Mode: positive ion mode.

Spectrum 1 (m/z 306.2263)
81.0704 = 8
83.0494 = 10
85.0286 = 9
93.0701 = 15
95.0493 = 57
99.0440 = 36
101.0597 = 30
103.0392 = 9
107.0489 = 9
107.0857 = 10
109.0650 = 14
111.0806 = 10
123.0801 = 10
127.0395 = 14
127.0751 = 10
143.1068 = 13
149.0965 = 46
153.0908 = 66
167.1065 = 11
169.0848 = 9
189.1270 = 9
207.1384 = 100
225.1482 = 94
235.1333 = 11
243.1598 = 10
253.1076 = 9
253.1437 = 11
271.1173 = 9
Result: Likely formula C15H28O5 ([M+NH4]+, ion C15H32NO5+). A better scan would help confirm this. (p = 0.72). Eluted at 84 s.
Fragment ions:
81.0704 C6H9+
83.0494 C5H7O+
85.0286 C4H5O2+
93.0701 C7H9+
95.0493 C6H7O+
99.0440 C5H7O2+
101.0597 C5H9O2+
103.0392 C4H7O3+
107.0489 C7H7O+
107.0857 C8H11+
109.0650 C7H9O+
111.0806 C7H11O+
127.0395 C6H7O3+
127.0751 C7H11O2+
143.1068 C8H15O2+
149.0965 C10H13O+
153.0908 C9H13O2+
167.1065 C10H15O2+
189.1270 C13H17O+
207.1384 C13H19O2+ (loss of C2H13NO3)
225.1482 C13H21O3+ (loss of C2H11NO2)
243.1598 C13H23O4+ (loss of C2H9NO)

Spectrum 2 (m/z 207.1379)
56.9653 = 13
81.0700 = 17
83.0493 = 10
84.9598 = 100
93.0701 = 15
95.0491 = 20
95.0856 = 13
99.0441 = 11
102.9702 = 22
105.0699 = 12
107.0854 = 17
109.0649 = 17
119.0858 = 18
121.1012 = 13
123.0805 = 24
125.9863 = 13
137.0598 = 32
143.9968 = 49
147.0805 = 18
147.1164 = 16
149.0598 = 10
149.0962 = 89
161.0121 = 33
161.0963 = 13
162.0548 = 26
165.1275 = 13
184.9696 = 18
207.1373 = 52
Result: The ion is C13H19O2+. (p = 1.00). Eluted at 85 s.
Fragment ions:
81.0700 C6H9+
83.0493 C5H7O+
93.0701 C7H9+
95.0491 C6H7O+
95.0856 C7H11+
99.0441 C5H7O2+
105.0699 C8H9+
107.0854 C8H11+
109.0649 C7H9O+ (loss of C6H10O)
119.0858 C9H11+ (loss of C4H8O2)
137.0598 C8H9O2+ (loss of C5H10)
147.0805 C10H11O+ (loss of C3H8O)
147.1164 C11H15+ (loss of C2H4O2)
149.0598 C9H9O2+ (loss of C4H10)
149.0962 C10H13O+ (loss of C3H6O)
161.0963 C11H13O+ (loss of C2H6O)
165.1275 C11H17O+ (loss of C2H2O)
207.1373 C13H19O2+ (precursor)

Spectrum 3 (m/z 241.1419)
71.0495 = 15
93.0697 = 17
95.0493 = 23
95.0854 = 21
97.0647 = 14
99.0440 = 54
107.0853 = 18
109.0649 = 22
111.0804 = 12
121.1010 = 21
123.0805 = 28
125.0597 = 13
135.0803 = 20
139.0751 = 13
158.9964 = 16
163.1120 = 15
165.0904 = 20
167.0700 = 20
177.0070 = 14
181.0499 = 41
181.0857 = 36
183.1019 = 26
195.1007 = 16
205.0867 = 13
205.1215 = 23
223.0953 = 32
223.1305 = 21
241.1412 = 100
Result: Precursor loses H2O to 223.1305, 2 H2O to 205.1215, C2H6O to 195.1007, C6H10O4 to 95.0854. Fragments with one fitting formula: 163.1120 C11H15O+, 109.0649 C7H9O+, 107.0853 C8H11+, 95.0854 C7H11+, 95.0493 C6H7O+, 93.0697 C7H9+, 71.0495 C4H7O+. Eluted at 87 s.

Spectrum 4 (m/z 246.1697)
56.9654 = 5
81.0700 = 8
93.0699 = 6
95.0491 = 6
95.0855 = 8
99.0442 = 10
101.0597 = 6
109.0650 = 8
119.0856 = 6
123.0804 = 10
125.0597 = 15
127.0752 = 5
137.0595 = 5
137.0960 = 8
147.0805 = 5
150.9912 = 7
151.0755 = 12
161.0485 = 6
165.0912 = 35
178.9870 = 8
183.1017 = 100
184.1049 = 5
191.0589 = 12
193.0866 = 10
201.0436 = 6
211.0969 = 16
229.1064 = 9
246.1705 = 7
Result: Best ion formula, uncertain: C12H24NO4+. (p = 0.88). Eluted at 87 s.
Fragment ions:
81.0700 C6H9+
93.0699 C7H9+
95.0491 C6H7O+
95.0855 C7H11+
99.0442 C5H7O2+
101.0597 C5H9O2+
109.0650 C7H9O+
119.0856 C9H11+
125.0597 C7H9O2+
127.0752 C7H11O2+
137.0960 C9H13O+
147.0805 C10H11O+ (loss of C2H13NO3)
151.0755 C9H11O2+ (loss of C3H13NO2)
165.0912 C10H13O2+ (loss of C2H11NO2)
183.1017 C10H15O3+ (loss of C2H9NO)
246.1705 C12H24NO4+ (precursor)

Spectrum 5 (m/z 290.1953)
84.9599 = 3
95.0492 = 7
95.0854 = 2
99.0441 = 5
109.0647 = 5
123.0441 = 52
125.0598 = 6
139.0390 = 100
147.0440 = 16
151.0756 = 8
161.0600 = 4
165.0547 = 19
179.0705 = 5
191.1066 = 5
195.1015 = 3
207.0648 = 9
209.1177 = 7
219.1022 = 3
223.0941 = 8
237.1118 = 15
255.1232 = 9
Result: Fragments with one fitting formula: 99.0441 C5H7O2+. Eluted at 87 s.

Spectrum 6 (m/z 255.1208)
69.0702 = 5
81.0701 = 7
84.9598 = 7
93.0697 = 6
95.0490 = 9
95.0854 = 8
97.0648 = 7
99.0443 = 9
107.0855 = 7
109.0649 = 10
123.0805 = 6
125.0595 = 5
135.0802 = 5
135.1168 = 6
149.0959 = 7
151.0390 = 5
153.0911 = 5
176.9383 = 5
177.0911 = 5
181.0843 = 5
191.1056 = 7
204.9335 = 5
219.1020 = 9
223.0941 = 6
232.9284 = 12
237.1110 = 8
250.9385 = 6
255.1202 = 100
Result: Likely formula C11H20O5 ([M+Na]+, ion C11H20NaO5+). A better scan would help confirm this. (p = 0.83). Eluted at 88 s.
Fragment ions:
69.0702 C5H9+
81.0701 C6H9+
93.0697 C7H9+
95.0490 C6H7O+
95.0854 C7H11+
97.0648 C6H9O+
99.0443 C5H7O2+
107.0855 C8H11+
109.0649 C7H9O+
125.0595 C7H9O2+
135.1168 C10H15+
149.0959 C10H13O+
153.0911 C9H13O2+
177.0911 C11H13O2+ (loss of H7NaO3)
181.0843 C8H14NaO3+ (loss of C3H6O2)
223.0941 C10H16NaO4+ (loss of CH4O)
237.1110 C11H18NaO4+ (loss of H2O)
255.1202 C11H20NaO5+ (precursor)

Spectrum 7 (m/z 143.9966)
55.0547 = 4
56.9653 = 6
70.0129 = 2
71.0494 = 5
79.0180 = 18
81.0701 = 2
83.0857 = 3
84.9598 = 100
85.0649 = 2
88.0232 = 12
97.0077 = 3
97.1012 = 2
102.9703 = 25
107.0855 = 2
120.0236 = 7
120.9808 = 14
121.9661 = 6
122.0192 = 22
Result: Reads as inorganic or metal-containing ion. A better scan would help confirm this. (p = 0.78). Eluted at 90 s.

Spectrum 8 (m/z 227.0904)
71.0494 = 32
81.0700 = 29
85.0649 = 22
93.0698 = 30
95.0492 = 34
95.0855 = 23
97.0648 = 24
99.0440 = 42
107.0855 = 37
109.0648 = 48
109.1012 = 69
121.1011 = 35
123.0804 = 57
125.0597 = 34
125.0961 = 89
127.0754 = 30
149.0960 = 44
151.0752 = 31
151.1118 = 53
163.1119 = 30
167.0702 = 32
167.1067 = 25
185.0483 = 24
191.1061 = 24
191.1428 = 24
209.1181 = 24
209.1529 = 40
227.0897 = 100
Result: Precursor loses C2H4O2 to 167.0702, C5H8O4 to 95.0492. Tentative formulas, best first: C11H15O5+ 0.84. If right, neutral C11H14O5, [M+H]+. If C11H15O5+: assigned ions: 167.0702 C9H11O3+, 151.0752 C9H11O2+, 149.0960 C10H13O+, 127.0754 C7H11O2+, 125.0597 C7H9O2+, 109.1012 C8H13+, 109.0648 C7H9O+, 107.0855 C8H11+, 99.0440 C5H7O2+, 97.0648 C6H9O+, 95.0855 C7H11+, 95.0492 C6H7O+, 93.0698 C7H9+, 85.0649 C5H9O+, 81.0700 C6H9+, 71.0494 C4H7O+. Eluted at 90 s.

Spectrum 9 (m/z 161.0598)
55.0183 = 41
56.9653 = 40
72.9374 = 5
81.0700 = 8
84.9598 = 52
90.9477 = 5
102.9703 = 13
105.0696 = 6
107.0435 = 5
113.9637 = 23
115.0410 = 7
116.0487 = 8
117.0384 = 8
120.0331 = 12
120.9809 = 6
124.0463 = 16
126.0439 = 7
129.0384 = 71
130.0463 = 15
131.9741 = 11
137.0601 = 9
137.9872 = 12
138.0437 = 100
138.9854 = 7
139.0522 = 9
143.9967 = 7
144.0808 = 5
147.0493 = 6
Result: Best ion formula, uncertain: C10H9O2+. This ion alone may not settle the call. Much of the strong signal is not assigned to this ion. Eluted at 91 s.

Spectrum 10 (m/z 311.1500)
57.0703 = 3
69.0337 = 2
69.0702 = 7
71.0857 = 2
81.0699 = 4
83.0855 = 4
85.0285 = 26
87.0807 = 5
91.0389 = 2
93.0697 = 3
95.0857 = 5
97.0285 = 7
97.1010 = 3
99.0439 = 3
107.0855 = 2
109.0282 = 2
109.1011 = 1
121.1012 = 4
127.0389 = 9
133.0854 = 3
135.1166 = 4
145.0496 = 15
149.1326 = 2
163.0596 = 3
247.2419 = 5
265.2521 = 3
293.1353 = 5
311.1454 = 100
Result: Fragments with one fitting formula: 149.1326 C11H17+, 135.1166 C10H15+, 109.1011 C8H13+, 107.0855 C8H11+, 97.1010 C7H13+, 97.0285 C5H5O2+, 95.0857 C7H11+, 93.0697 C7H9+, 91.0389 C3H7O3+, 87.0807 C5H11O+, 85.0285 C4H5O2+, 83.0855 C6H11+, 81.0699 C6H9+, 71.0857 C5H11+, 69.0702 C5H9+, 69.0337 C4H5O+, 57.0703 C4H9+. Tentative formulas, best first: C16H23O6+ 0.17. Eluted at 92 s.

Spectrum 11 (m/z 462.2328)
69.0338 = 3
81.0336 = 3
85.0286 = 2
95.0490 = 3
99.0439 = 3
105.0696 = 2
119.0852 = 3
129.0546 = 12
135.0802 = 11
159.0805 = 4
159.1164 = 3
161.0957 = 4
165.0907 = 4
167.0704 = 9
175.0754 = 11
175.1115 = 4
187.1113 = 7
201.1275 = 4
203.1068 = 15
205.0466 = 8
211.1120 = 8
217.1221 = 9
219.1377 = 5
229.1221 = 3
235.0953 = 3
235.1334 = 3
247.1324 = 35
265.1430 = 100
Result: Tentatively dihydrophaseic acid 4-O-glucoside, CC(C=CC1(O)C2(C)COC1(C)CC(OC1OC(CO)C(O)C(O)C1O)C2)=CC(=O)O or a related isomer (C21H32O10, [M+NH4]+). Class: Prenol lipids. (p = 0.67). Eluted at 92 s.
Fragment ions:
129.0546 C6H9O3+
159.0805 C11H11O+
167.0704 C9H11O3+
175.0754 C11H11O2+
175.1115 C12H15O+
187.1113 C13H15O+
201.1275 C14H17O+
203.1068 C13H15O2+
211.1120 C15H15O+
217.1221 C14H17O2+
219.1377 C14H19O2+
247.1324 C15H19O3+
265.1430 C15H21O4+
Possible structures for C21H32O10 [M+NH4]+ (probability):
dihydrophaseic acid 4-O-glucoside, CC(C=CC1(O)C2(C)COC1(C)CC(OC1OC(CO)C(O)C(O)C1O)C2)=CC(=O)O, p=29%
none of these, p=71%

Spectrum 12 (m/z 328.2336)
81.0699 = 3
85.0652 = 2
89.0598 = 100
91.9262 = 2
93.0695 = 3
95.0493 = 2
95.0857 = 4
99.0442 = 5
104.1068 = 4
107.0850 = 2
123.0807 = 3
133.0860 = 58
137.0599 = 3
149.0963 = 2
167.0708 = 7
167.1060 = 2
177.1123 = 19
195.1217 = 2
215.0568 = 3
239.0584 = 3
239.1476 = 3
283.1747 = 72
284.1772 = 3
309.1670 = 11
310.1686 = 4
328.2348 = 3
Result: Tentatively CCOCCOCCOCCOCCOCCOCCO (C14H30O7, [M+NH4]+). Class: Organooxygen compounds. (p = 0.61). Eluted at 92 s.
Fragment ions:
89.0598 C4H9O2+
95.0857 C7H11+
99.0442 C5H7O2+
167.0708 C9H11O3+
177.1123 C8H17O4+
283.1747 C12H27O7+ (loss of C2H7N)
328.2348 C14H34NO7+ (precursor)
Possible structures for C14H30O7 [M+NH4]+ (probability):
CCOCCOCCOCCOCCOCCOCCO, p=61%
none of these, p=39%

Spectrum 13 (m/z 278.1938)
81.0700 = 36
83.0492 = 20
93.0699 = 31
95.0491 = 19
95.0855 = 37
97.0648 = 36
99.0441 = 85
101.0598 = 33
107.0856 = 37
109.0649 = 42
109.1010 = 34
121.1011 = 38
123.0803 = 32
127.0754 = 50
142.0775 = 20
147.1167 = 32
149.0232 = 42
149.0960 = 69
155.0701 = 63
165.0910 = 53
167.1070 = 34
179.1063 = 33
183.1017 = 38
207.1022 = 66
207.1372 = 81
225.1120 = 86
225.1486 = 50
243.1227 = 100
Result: Likely formula C13H24O5 ([M+NH4]+, ion C13H28NO5+). (p = 0.80). Eluted at 93 s.
Fragment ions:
81.0700 C6H9+
83.0492 C5H7O+
93.0699 C7H9+
95.0491 C6H7O+
95.0855 C7H11+
97.0648 C6H9O+
99.0441 C5H7O2+
101.0598 C5H9O2+
107.0856 C8H11+
109.0649 C7H9O+
109.1010 C8H13+
127.0754 C7H11O2+
142.0775 C11H10+•
147.1167 C11H15+
149.0960 C10H13O+
165.0910 C10H13O2+
167.1070 C10H15O2+
179.1063 C11H15O2+ (loss of C2H13NO3)
183.1017 C10H15O3+ (loss of C3H13NO2)
207.1372 C13H19O2+ (loss of H9NO3)
225.1486 C13H21O3+ (loss of 2 H2O + NH3)

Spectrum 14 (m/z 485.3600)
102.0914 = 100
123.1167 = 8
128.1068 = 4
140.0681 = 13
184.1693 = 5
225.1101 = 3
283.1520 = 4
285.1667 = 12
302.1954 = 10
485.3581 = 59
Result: Likely CC1(C)CC(OC(=O)CCC(=O)OC2CC(C)(C)N(CCO)C(C)(C)C2)CC(C)(C)N1CCO (C26H48N2O6, [M+H]+). (p = 0.70). Eluted at 93 s.
Fragment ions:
102.0914 C5H12NO+
123.1167 C9H15+
128.1068 C7H14NO+
184.1693 C11H22NO+ (*C1CC(C)(C)N(CCO)C(C)(C)C1)
302.1954 C15H28NO5+ (*OC(=O)CCC(=O)OC1CC(C)(C)N(CCO)C(C)(C)C1)
485.3581 C26H49N2O6+ (precursor)
Possible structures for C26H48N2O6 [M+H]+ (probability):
CC1(C)CC(OC(=O)CCC(=O)OC2CC(C)(C)N(CCO)C(C)(C)C2)CC(C)(C)N1CCO, p=70%
CCON1C(C)(C)CC(OC(=O)CCC(=O)OC2CC(C)(C)N(OCC)C(C)(C)C2)CC1(C)C, p=4%
none of these, p=26%

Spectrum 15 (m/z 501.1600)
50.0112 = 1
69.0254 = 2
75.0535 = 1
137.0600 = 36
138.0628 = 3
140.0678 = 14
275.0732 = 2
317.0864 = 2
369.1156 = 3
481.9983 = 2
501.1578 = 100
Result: Tentatively Kelampayoside A, COc1cc(OC2OC(COC3OCC(O)(CO)C3O)C(O)C(O)C2O)cc(OC)c1OC or a related isomer (C20H30O13, [M+Na]+). (p = 0.66). Eluted at 94 s.
Fragment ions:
137.0600 C8H9O2+
275.0732 C9H16NaO8+
317.0864 C13H17O9+
369.1156 C15H22NaO9+
501.1578 C20H30NaO13+ (precursor)
Possible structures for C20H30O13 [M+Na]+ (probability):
Kelampayoside A, COc1cc(OC2OC(COC3OCC(O)(CO)C3O)C(O)C(O)C2O)cc(OC)c1OC, p=14%
COc1cc(OC2OC(COC3OCC(O)C(O)C3O)C(O)C(O)C2O)cc(OC)c1OC, p=4%
none of these, p=82%

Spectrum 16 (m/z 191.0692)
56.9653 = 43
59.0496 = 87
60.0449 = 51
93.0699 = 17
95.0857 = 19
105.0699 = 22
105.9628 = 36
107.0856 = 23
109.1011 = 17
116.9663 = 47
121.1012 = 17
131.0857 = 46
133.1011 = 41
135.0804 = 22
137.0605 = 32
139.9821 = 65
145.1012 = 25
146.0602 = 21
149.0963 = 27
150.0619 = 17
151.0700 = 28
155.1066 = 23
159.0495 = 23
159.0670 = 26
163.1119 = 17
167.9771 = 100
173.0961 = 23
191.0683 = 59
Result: Precursor loses C3H2O3 to 105.0699. Fragments with one fitting formula: 137.0605 C8H9O2+, 131.0857 C10H11+, 107.0856 C8H11+, 105.0699 C8H9+, 95.0857 C7H11+, 93.0699 C7H9+, 60.0449 C2H6NO+, 59.0496 C3H7O+. Eluted at 96 s.

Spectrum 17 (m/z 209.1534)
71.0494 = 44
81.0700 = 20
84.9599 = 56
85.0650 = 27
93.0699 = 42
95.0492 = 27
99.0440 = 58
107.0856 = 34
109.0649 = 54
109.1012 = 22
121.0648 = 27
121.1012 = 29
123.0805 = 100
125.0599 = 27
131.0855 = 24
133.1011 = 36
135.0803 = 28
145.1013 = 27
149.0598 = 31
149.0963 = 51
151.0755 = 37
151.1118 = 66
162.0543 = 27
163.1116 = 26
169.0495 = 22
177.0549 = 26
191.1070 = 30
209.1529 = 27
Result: Likely formula C13H20O2 ([M+H]+, ion C13H21O2+). (p = 0.85). Eluted at 97 s.
Fragment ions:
71.0494 C4H7O+
81.0700 C6H9+
85.0650 C5H9O+
93.0699 C7H9+
95.0492 C6H7O+
99.0440 C5H7O2+
107.0856 C8H11+
109.0649 C7H9O+
109.1012 C8H13+
121.0648 C8H9O+ (loss of C5H12O)
125.0599 C7H9O2+ (loss of C6H12)
131.0855 C10H11+ (loss of C3H10O2)
145.1013 C11H13+ (loss of C2H8O2)
149.0963 C10H13O+ (loss of C3H8O)
151.0755 C9H11O2+ (loss of C4H10)
151.1118 C10H15O+ (loss of C3H6O)
163.1116 C11H15O+ (loss of C2H6O)
209.1529 C13H21O2+ (precursor)

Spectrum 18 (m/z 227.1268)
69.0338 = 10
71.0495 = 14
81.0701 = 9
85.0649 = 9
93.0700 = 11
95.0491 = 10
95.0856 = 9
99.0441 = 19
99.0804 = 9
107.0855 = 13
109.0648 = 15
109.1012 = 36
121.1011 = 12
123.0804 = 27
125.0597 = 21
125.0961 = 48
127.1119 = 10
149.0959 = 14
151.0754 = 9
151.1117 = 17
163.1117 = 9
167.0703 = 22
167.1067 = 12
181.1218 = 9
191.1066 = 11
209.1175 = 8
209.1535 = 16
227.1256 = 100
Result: Precursor loses 2 H2O to 191.1066, CH2O2 to 181.1218, C2H4O2 to 167.1067, CH2O2 + H2O to 163.1117. Tentative formulas, best first: C12H19O4+ 0.90. If C12H19O4+: assigned ions: 209.1175 C12H17O3+, 191.1066 C12H15O2+, 181.1218 C11H17O2+, 167.1067 C10H15O2+, 167.0703 C9H11O3+, 163.1117 C11H15O+, 151.1117 C10H15O+, 151.0754 C9H11O2+, 149.0959 C10H13O+, 127.1119 C8H15O+, 125.0597 C7H9O2+, 109.1012 C8H13+, 109.0648 C7H9O+, 107.0855 C8H11+, 99.0804 C6H11O+, 99.0441 C5H7O2+, 95.0856 C7H11+, 95.0491 C6H7O+, 93.0700 C7H9+, 85.0649 C5H9O+, 81.0701 C6H9+, 71.0495 C4H7O+, 69.0338 C4H5O+. Eluted at 97 s.

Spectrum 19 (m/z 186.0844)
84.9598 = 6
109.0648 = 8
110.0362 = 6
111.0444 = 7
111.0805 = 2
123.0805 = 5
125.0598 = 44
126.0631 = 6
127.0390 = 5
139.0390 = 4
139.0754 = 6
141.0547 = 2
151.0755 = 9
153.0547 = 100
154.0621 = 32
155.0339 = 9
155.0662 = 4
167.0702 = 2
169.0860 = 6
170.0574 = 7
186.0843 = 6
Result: Likely formula C9H12O4 ([M+H]+, ion C9H13O4+). The selected precursor is its M+1 isotope peak. (p = 0.93). Eluted at 98 s.

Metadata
Sample origin: Homo sapiens
Instrument: Q Exactive
Study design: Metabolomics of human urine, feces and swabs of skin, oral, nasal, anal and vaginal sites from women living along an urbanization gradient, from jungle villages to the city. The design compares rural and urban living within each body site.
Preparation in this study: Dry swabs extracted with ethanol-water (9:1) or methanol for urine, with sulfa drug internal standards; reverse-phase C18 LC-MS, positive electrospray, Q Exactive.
Extract: ethanol-water (9:1)
Material: anal region
Clinical group: healthy
Method: C18 positive ESI, Q Exactive
Data set: Amerindians UrbanizationGradient
Tags: feces, urine, skin, urban
